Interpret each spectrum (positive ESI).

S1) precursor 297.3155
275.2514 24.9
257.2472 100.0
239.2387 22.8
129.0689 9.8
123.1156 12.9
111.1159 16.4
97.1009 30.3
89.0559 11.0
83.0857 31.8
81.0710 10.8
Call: Tentative composition C20H41O+. Much of the strong signal is not assigned to this ion. Retention 6.8 min.

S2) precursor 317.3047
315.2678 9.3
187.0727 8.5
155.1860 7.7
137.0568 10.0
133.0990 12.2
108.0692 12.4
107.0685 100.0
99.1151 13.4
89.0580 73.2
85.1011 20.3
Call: Tentative composition C19H41O3+. This scan alone may not settle the call. Much of the strong signal is not assigned to this ion. Retention 6.8 min.

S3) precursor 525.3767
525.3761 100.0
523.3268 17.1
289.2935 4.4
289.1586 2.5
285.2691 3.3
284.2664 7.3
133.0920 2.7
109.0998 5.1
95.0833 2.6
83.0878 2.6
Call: Tentative composition C30H53O7+. Retention 6.8 min.

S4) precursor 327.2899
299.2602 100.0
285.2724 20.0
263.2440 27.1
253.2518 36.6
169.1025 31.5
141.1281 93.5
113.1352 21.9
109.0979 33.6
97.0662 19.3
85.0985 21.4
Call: Tentative composition C20H39O3+. This scan alone may not settle the call. Retention 6.9 min.

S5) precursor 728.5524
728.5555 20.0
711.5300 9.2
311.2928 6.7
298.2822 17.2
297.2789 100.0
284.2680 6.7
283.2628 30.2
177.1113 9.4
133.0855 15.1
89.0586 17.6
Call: Tentative composition C37H78NO12+. This scan alone may not settle the call. Retention 6.9 min.

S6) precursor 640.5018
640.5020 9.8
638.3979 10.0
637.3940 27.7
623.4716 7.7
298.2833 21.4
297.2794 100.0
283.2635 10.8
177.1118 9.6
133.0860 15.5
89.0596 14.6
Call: Likely formula C33H66O10 ([M+NH4]+, ion C33H70NO10+). Retention 6.9 min.

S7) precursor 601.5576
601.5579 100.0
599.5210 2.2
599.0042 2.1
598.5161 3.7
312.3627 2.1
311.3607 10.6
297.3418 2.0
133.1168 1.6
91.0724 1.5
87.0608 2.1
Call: Unknown. Retention 7.0 min.

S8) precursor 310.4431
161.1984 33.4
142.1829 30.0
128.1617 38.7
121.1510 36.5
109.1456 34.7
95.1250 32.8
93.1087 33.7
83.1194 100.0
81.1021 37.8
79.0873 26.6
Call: Unknown. Retention 7.0 min.

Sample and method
Species: Homo sapiens
Mass spectrometer: maXis
Material: feces (swab extract)
Extract: 90% ethanol
Project: AMG 500 09202016
Keywords: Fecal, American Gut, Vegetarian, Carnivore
